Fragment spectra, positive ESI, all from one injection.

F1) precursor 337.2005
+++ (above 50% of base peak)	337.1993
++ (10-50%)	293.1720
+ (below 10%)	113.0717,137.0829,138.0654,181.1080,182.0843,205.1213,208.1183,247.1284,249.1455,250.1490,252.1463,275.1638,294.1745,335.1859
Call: [M+H]+ of C15H24N6O3, probably C1CN(c2nc(N3CCOCC3)nc(N3CCOCC3)n2)CCO1. RT = 4.4 min.
Fragment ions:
  138.0654: C6H8N3O+
  181.1080: C8H13N4O+
  247.1284: C11H15N6O+
  249.1455: C11H17N6O+
  252.1463: C11H18N5O2+
  293.1720: C13H21N6O2+
  337.1993: precursor
Chance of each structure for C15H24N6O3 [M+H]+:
  C1CN(c2nc(N3CCOCC3)nc(N3CCOCC3)n2)CCO1, p=0.74
  4-(3,5-dimorpholin-4-yl-1,2,4-triazin-6-yl)morpholine, C1CN(c2nnc(N3CCOCC3)c(N3CCOCC3)n2)CCO1, p=0.04
  something else, p=0.22

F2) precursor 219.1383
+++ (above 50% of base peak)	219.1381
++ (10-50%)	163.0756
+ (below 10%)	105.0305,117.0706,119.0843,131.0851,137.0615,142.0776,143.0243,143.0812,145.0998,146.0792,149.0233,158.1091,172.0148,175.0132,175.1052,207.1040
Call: Tentative composition C14H19O2+. RT = 6.0 min

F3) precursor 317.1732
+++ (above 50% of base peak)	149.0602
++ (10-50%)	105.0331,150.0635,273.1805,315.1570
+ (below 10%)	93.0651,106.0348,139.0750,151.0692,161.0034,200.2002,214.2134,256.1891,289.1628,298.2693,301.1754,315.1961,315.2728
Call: Tentative composition C17H26NaO4+. RT = 6.5 min.
Fragment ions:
  105.0331: C7H5O+
  139.0750: C8H11O2+
  149.0602: C9H9O2+
  273.1805: C16H26NaO2+

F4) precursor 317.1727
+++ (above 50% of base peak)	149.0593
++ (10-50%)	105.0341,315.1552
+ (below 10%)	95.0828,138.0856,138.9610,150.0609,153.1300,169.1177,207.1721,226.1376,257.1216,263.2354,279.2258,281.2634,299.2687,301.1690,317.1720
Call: Tentative composition C17H26NaO4+. RT = 6.5 min.
Fragment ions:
  105.0341: C7H5O+
  149.0593: C9H9O2+
  317.1720: precursor

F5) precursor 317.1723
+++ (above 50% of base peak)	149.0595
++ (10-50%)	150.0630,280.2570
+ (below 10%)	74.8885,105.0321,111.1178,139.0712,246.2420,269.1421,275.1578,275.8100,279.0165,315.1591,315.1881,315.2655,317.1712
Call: Tentative composition C17H26NaO4+. RT = 6.6 min.
Fragment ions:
  111.1178: C8H15+
  139.0712: C6H12NaO2+
  149.0595: C9H9O2+
  317.1712: precursor

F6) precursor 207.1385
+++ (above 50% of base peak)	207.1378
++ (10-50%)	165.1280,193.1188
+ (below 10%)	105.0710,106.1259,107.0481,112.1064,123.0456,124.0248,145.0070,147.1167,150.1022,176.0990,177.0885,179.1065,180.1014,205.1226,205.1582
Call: Tentative composition C13H19O2+. RT = 6.7 min

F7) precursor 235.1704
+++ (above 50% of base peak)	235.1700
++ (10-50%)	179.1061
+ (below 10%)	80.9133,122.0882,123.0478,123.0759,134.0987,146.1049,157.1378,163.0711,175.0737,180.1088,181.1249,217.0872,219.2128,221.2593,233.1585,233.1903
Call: Tentative composition C15H23O2+. This scan alone may not settle the call. RT = 7.1 min

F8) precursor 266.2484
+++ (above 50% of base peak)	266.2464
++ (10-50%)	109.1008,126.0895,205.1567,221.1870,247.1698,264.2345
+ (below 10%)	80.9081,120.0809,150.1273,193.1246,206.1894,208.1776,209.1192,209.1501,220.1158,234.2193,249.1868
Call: Tentative composition C17H32NO+. RT = 7.1 min

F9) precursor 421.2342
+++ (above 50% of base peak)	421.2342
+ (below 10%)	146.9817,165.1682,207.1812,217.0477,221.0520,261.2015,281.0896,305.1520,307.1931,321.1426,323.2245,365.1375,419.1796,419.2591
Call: [M+Na]+ of C18H39O7P, probably Tri(butoxyethyl)phosphate, CCCCOCCOP(=O)(OCCOCCCC)OCCOCCCC. RT = 7.8 min

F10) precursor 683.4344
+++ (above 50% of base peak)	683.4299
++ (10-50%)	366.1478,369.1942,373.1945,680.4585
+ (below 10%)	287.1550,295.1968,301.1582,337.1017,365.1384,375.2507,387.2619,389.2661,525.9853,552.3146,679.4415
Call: Tentative composition C35H64NaO11+. This ion alone may not settle the call. RT = 7.9 min

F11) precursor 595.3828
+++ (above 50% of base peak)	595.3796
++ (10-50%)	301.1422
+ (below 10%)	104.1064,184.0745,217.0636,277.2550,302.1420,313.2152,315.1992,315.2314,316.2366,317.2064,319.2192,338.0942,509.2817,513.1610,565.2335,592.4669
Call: Tentative composition C31H56NaO9+. This ion alone may not settle the call. RT = 7.9 min.
Fragment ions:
  277.2550: C19H33O+
  315.1992: C20H27O3+
  317.2064: C18H30NaO3+
  595.3796: precursor

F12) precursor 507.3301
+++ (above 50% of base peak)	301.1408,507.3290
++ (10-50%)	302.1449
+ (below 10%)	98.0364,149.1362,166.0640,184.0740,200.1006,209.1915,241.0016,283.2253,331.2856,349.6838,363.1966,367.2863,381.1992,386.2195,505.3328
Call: Tentative composition C29H47O7+. This scan alone may not settle the call. Much of the strong signal is not assigned to this ion. RT = 8.0 min

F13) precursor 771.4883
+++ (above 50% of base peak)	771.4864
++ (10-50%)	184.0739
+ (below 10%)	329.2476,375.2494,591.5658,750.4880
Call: Tentatively the lipid PS 34:5 (C40H68NO10P, [M+NH4]+). RT = 8.0 min

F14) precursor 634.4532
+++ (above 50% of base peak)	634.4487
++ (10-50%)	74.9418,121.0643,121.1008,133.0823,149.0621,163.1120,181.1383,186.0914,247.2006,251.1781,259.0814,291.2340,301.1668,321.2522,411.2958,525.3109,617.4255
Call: Tentative composition C33H64NO10+. RT = 8.1 min.
Fragment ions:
  121.0643: C8H9O+
  121.1008: C9H13+
  163.1120: C11H15O+
  186.0914: C12H12NO+
  251.1781: C19H23+
  259.0814: C11H15O7+
  291.2340: C19H31O2+
  301.1668: C15H25O6+
  411.2958: C20H43O8+
  617.4255: C33H61O10+
  634.4487: precursor

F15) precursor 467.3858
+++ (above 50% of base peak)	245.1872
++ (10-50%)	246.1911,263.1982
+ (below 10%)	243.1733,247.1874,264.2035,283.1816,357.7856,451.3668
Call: Tentative composition C30H52NaO2+. RT = 8.4 min

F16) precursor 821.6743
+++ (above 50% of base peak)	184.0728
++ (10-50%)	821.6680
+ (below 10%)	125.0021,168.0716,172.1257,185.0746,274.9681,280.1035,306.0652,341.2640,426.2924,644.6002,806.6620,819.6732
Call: Tentative composition C45H94N2O8P+. RT = 8.4 min.
Fragment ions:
  184.0728: C5H15NO4P+
  644.6002: C42H78NO3+
  821.6680: precursor

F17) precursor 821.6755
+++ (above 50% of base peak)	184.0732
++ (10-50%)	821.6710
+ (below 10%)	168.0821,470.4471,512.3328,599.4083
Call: Tentative composition C45H94N2O8P+. RT = 8.5 min.
Fragment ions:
  168.0821: C12H10N+
  184.0732: C5H15NO4P+
  512.3328: C24H51NO8P+
  821.6710: precursor

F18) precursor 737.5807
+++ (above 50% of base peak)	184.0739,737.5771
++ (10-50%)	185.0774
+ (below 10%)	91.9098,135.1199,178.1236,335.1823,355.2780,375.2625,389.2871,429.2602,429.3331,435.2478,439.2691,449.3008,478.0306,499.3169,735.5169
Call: Tentative composition C39H82N2O8P+. RT = 8.8 min.
Fragment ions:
  178.1236: C11H16NO+
  429.2602: C19H42O8P+
  429.3331: C23H45N2O5+
  449.3008: C23H46O6P+
  499.3169: C22H48N2O8P+
  737.5771: precursor

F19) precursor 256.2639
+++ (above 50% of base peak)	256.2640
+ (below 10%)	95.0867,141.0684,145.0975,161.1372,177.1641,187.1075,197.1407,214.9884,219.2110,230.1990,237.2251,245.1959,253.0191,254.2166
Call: Tentative composition C16H34NO+. This scan alone may not settle the call. RT = 8.9 min

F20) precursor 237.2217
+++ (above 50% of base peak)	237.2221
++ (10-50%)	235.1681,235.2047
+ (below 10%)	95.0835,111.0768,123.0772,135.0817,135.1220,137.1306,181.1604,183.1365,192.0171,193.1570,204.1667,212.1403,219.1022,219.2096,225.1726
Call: Tentative composition C16H29O+. RT = 9.5 min

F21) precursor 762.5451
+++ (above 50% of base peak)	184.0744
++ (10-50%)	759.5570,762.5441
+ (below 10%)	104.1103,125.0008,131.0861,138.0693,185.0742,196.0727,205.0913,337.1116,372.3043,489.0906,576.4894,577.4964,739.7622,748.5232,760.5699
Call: Tentatively the lipid PC O-36:7 (C44H76NO7P, [M+H]+). RT = 9.5 min.
Fragment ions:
  131.0861: C10H11+
  762.5441: precursor

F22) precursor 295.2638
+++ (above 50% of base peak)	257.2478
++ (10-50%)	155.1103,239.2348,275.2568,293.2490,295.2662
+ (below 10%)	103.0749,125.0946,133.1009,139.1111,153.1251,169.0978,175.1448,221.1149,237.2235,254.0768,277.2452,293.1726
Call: Tentative composition C19H35O2+. RT = 9.6 min.
Fragment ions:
  103.0749: C5H11O2+
  125.0946: C8H13O+
  133.1009: C10H13+
  139.1111: C9H15O+
  237.2235: C16H29O+
  239.2348: C16H31O+
  257.2478: C16H33O2+
  295.2662: precursor
Chance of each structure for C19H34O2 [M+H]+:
  prop-2-ynyl hexadecanoate, C#CCOC(=O)CCCCCCCCCCCCCCC, p=0.10
  something else, p=0.90

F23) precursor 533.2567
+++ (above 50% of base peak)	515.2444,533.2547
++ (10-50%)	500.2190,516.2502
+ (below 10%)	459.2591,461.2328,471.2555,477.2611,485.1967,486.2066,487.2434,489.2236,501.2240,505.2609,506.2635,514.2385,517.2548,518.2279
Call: Tentative composition C33H33N4O3+. RT = 9.6 min.
Fragment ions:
  471.2555: C32H31N4+
  485.1967: C31H25N4O2+
  501.2240: C32H29N4O2+
  505.2609: C32H33N4O2+
  515.2444: C33H31N4O2+
  533.2547: precursor

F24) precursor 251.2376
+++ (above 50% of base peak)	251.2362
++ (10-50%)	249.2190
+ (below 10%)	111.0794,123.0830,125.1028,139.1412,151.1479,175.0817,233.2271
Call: Tentative composition C17H31O+. RT = 9.7 min

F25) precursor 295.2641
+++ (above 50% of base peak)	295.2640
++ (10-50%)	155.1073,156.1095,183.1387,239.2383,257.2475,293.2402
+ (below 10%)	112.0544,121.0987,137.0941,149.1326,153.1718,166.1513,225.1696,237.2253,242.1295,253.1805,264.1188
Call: Tentative composition C19H35O2+. RT = 9.7 min

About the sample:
Organism or sample type: Cyanobacteria
MS platform: maXis
Preparation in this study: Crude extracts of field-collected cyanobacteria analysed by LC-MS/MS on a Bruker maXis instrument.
Study design: A crude extract library of field-collected marine cyanobacteria from Panama and the Red Sea, profiled by LC-MS/MS for natural product discovery. Each run is a different field collection, with no designed comparison between groups.
Material: field-collected marine cyanobacteria crude extract
Method: maXis LC-MS/MS
Study: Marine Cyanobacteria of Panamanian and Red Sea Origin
